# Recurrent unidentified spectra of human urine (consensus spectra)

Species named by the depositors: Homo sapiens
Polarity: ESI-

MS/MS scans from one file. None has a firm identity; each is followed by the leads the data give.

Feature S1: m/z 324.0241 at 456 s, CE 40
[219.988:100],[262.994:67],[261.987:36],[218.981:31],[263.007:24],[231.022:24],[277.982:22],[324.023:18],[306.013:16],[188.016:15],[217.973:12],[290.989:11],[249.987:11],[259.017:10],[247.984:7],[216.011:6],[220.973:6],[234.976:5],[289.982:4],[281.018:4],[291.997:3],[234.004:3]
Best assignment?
Ion formula probably C11H10N5O3S2-.
Annotated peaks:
324.023 C11H10N5O3S2- (precursor)
306.013 C11H8N5O2S2- (loss of H2O)
263.007 C10H7N4OS2- (loss of CH3NO2)

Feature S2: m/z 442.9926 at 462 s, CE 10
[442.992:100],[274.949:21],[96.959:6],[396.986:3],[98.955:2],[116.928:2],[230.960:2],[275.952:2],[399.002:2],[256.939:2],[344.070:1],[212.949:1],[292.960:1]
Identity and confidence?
Likely inorganic or metal-containing ion.

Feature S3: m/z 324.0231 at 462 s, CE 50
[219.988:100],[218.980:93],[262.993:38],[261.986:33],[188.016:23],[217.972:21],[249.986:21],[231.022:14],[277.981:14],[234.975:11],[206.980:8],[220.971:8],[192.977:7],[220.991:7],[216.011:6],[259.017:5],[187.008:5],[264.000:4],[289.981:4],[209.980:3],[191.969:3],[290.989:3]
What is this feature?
Ion formula probably C11H10N5O3S2-.
Annotated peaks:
264.000 C9H6N5OS2- (loss of C2H4O2)

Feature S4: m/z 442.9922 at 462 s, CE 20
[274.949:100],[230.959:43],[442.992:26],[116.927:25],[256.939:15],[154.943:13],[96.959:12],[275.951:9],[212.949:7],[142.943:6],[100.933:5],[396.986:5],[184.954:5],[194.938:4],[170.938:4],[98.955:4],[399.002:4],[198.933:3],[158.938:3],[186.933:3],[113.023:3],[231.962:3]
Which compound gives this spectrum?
Likely inorganic or metal-containing ion.

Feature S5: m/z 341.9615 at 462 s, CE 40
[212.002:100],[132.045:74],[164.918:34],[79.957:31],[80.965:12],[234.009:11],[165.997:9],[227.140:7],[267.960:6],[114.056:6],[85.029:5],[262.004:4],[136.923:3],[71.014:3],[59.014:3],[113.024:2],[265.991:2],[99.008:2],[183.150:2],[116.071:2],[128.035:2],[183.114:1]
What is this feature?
Likely inorganic or metal-containing ion.

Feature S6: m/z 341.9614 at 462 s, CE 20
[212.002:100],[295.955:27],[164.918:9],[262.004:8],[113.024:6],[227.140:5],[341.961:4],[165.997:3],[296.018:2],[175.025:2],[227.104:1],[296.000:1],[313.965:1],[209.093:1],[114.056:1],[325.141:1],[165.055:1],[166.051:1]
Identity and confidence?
Likely inorganic or metal-containing ion. This scan alone may not settle the call.

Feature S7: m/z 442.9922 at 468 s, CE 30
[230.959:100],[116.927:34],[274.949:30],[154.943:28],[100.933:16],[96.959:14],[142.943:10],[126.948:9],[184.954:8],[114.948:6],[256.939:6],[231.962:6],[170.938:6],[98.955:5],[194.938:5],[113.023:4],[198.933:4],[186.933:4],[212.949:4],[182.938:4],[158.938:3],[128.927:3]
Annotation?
Likely inorganic or metal-containing ion.

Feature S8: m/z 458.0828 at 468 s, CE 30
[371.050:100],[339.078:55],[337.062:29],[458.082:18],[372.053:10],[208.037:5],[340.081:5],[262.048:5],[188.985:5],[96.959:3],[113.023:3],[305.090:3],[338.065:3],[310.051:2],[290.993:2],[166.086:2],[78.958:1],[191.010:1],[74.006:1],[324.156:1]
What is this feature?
Ranked ion formulas (unconfirmed): C13H21N3O13P- (score 0.19, explains 92%).

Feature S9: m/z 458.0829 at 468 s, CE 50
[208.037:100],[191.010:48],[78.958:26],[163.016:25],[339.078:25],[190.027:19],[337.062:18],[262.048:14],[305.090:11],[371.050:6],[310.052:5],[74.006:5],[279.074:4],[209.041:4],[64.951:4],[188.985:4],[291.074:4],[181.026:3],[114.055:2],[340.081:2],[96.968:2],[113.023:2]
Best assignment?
Ranked ion formulas (unconfirmed): C13H21N3O13P- (score 0.31, explains 92%).

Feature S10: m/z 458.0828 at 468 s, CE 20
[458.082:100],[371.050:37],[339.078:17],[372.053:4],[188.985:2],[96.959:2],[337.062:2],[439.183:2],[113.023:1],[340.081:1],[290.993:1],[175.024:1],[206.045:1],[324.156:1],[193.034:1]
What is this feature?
Ranked ion formulas (unconfirmed): C13H21N3O13P- (score 0.19, explains 86%).

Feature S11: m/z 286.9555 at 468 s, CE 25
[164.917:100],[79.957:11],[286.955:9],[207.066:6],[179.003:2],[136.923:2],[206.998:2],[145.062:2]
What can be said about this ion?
Likely inorganic or metal-containing ion.

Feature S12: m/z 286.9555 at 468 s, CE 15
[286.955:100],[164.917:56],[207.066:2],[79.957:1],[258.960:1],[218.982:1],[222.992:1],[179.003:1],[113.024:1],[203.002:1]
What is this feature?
Likely inorganic or metal-containing ion.

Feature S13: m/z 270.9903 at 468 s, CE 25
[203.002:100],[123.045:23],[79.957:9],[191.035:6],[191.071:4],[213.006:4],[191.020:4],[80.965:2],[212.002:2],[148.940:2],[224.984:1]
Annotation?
Ranked ion formulas (unconfirmed): C10H7O7S- (score 0.20, explains 75%).

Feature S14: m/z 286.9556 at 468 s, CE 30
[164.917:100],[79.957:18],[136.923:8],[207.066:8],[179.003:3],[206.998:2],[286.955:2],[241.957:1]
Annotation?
Likely inorganic or metal-containing ion.

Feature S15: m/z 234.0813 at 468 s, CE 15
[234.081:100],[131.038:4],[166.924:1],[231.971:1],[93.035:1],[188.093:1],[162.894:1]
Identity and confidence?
Ion C9H16NO4S-, likely [M-H]- of C9H17NO4S; structure open. This scan alone may not settle the call.
Chance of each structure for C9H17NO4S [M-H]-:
2-acetamido-3-(4-hydroxybutan-2-ylsulfanyl)propanoic acid, CC(=O)NC(CSC(C)CCO)C(=O)O (0.12)
2-acetamido-3-(3-hydroxybutylsulfanyl)propanoic acid, CC(=O)NC(CSCCC(C)O)C(=O)O (0.07)
other (0.81)
Annotated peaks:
234.081 C9H16NO4S- (precursor)
188.093 C8H14NO4- (loss of CH2S)
131.038 C8H5NO-•
93.035 C6H5O-

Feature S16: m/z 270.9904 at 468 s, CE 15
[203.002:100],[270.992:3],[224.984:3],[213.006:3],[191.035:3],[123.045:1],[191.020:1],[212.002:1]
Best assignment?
Ranked ion formulas (unconfirmed): C10H7O7S- (score 0.17, explains 75%).

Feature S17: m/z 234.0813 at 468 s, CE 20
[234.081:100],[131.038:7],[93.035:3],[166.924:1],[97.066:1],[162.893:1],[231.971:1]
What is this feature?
Ion C9H16NO4S-, likely [M-H]- of C9H17NO4S; structure open. This scan alone may not settle the call.
Chance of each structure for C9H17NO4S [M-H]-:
2-acetamido-3-(4-hydroxybutan-2-ylsulfanyl)propanoic acid, CC(=O)NC(CSC(C)CCO)C(=O)O (0.12)
2-acetamido-3-(3-hydroxybutylsulfanyl)propanoic acid, CC(=O)NC(CSCCC(C)O)C(=O)O (0.07)
other (0.81)
Annotated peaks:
234.081 C9H16NO4S- (precursor)
131.038 C8H5NO-•
97.066 C6H9O-
93.035 C6H5O-

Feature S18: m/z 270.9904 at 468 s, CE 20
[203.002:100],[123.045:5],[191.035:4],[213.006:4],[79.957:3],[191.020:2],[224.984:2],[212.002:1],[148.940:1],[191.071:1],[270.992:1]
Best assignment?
Ranked ion formulas (unconfirmed): C10H7O7S- (score 0.17, explains 72%).

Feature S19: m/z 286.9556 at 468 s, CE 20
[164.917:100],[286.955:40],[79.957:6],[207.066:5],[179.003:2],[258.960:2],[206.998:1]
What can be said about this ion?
Likely inorganic or metal-containing ion.

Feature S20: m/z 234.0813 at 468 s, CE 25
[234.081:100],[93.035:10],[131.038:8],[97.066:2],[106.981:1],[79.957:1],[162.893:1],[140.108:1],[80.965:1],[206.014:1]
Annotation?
Ion C9H16NO4S-, likely [M-H]- of C9H17NO4S; structure open. Likely class: Carboxylic acids and derivatives. This scan alone may not settle the call.
Chance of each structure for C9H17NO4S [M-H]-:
2-acetamido-3-(4-hydroxybutan-2-ylsulfanyl)propanoic acid, CC(=O)NC(CSC(C)CCO)C(=O)O (0.12)
2-acetamido-3-(3-hydroxybutylsulfanyl)propanoic acid, CC(=O)NC(CSCCC(C)O)C(=O)O (0.07)
other (0.81)
Annotated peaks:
234.081 C9H16NO4S- (precursor)
140.108 C8H14NO- (loss of CH2O3S)
131.038 C8H5NO-•
106.981 C2H3O3S-
97.066 C6H9O-
93.035 C6H5O-
80.965 HO3S-

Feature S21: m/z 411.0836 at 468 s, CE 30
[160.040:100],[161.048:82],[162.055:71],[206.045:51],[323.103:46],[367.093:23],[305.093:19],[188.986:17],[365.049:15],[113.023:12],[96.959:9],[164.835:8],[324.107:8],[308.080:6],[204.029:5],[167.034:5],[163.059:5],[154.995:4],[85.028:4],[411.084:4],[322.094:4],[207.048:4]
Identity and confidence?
Ion C20H15N2O8-, likely [M-H]- of C20H16N2O8; structure open.
Annotated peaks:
411.084 C20H15N2O8- (precursor)
367.093 C19H15N2O6- (loss of CO2)
323.103 C18H15N2O4- (loss of C2O4)
305.093 C18H13N2O3-
206.045 C10H8NO4-
204.029 C10H6NO4-
167.034 C8H7O4-
162.055 C9H8NO2-
161.048 C9H7NO2-•
160.040 C9H6NO2-
113.023 C5H5O3-

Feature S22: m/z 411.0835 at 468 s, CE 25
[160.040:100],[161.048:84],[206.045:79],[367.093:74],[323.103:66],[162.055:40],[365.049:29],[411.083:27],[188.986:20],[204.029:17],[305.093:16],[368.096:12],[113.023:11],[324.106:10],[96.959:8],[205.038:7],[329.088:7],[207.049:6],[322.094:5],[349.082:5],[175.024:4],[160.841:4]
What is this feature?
Ion C20H15N2O8-, likely [M-H]- of C20H16N2O8; structure open.
Annotated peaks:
411.083 C20H15N2O8- (precursor)
367.093 C19H15N2O6- (loss of CO2)
349.082 C19H13N2O5- (loss of CH2O3)
323.103 C18H15N2O4- (loss of C2O4)
305.093 C18H13N2O3-
206.045 C10H8NO4-
204.029 C10H6NO4-
162.055 C9H8NO2-
161.048 C9H7NO2-•
160.040 C9H6NO2-
113.023 C5H5O3-
